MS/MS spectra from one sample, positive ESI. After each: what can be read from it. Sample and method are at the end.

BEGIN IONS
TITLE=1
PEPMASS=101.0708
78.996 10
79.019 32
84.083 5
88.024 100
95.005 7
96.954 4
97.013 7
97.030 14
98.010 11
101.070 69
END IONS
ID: Ion C4H9N2O+, likely [M+H]+ of C4H8N2O; structure open. Much of the strong signal is not assigned to this ion. Observed at 6.9 min.

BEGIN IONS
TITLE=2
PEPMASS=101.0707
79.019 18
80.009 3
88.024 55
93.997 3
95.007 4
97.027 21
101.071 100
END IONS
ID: Ion C4H9N2O+, likely [M+H]+ of C4H8N2O; structure open. Observed at 6.9 min.

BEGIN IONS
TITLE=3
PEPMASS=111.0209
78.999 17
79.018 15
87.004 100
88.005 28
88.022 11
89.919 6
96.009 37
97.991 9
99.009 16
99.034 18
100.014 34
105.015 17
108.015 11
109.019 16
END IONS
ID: Best ion formula, uncertain: C2H8O3P+. A better scan would help confirm this. Much of the strong signal is not assigned to this ion. Observed at 7.0 min.

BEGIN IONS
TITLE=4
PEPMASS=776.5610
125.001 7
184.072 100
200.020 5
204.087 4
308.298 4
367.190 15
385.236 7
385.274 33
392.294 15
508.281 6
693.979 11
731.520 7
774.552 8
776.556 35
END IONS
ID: Best ion formula, uncertain: C45H79NO7P+. Class: Glycerophospholipids. Observed at 7.0 min.

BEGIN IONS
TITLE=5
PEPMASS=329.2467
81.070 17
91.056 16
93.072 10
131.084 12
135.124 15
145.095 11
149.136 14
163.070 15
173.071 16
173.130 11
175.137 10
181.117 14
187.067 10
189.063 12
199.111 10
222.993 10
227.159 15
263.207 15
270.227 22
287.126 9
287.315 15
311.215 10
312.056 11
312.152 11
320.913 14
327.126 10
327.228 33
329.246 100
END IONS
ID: The ion is C22H33O2+. A better scan would help confirm this. Much of the strong signal is not assigned to this ion. Observed at 7.0 min.

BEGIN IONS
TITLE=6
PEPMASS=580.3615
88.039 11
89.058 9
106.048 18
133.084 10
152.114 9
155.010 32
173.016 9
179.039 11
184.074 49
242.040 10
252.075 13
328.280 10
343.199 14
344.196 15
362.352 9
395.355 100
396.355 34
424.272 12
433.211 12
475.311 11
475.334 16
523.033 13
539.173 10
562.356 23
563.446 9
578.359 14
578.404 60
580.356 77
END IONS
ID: The ion is C28H55NO9P+. A better scan would help confirm this. Observed at 7.0 min.

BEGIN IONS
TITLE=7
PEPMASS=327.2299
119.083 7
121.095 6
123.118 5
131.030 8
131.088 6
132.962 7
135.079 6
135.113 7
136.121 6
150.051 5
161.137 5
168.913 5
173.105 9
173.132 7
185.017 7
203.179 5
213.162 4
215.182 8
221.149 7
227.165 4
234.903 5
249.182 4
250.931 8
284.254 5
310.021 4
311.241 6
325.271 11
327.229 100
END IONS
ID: Neutral losses: C6H6 to 249.182. Best ion formula, uncertain: C20H32NaO2+. A better scan would help confirm this. Observed at 7.0 min.

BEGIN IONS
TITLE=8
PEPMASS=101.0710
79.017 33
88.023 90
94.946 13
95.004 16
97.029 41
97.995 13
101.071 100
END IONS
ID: Ion C4H9N2O+, likely [M+H]+ of C4H8N2O; structure open. Much of the strong signal is not assigned to this ion. Observed at 7.0 min.

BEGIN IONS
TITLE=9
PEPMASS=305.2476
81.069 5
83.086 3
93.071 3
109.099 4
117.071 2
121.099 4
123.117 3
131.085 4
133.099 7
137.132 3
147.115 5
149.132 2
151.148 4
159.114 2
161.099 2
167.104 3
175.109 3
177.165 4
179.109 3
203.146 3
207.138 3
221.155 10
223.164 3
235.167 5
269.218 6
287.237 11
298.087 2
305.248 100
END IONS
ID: Neutral losses: H2O to 287.237. The ion is C20H33O2+. Observed at 7.0 min.

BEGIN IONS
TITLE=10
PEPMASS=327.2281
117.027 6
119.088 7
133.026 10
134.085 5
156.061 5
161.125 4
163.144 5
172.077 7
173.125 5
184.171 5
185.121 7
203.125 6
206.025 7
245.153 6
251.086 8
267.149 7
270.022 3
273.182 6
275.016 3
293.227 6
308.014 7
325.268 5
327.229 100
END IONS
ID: Best ion formula, uncertain: C20H32NaO2+. A better scan would help confirm this. Observed at 7.0 min.

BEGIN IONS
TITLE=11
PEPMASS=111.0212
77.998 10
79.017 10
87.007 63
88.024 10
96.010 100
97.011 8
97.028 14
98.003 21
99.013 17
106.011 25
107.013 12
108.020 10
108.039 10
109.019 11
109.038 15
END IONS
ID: Best ion formula, uncertain: C2H8O3P+. A better scan would help confirm this. Much of the strong signal is not assigned to this ion. Observed at 7.0 min.

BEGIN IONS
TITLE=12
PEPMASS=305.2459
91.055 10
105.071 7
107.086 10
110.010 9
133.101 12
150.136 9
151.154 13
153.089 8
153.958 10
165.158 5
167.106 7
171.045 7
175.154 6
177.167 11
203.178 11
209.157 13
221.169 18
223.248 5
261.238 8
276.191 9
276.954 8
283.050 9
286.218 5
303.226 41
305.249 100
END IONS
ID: Best ion formula, uncertain: C20H33O2+. A better scan would help confirm this. Observed at 7.1 min.

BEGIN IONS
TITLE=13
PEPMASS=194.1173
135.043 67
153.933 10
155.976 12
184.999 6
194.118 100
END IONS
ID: Neutral losses: C3H9N to 135.043. The ion is C11H16NO2+. A better scan would help confirm this. Observed at 7.1 min.

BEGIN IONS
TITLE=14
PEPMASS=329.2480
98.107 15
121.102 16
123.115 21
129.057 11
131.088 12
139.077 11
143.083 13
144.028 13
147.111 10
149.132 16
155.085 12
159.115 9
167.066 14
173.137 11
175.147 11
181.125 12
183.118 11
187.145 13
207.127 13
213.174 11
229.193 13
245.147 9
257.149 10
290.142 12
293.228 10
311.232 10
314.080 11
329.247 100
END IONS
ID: The ion is C22H33O2+. Observed at 7.1 min.

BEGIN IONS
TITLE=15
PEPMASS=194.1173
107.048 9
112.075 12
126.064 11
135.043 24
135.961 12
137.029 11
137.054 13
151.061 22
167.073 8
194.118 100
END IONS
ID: Neutral losses: C3H9N to 135.043. Ion C11H16NO2+, likely [M+H]+ of C11H15NO2; structure open. Observed at 7.1 min.

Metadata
Organism or sample type: Mus musculus
Mass spectrometer: maXis
Study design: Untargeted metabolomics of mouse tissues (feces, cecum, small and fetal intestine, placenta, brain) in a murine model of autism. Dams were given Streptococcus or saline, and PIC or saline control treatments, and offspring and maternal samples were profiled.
Project: CalTech murine model autism study
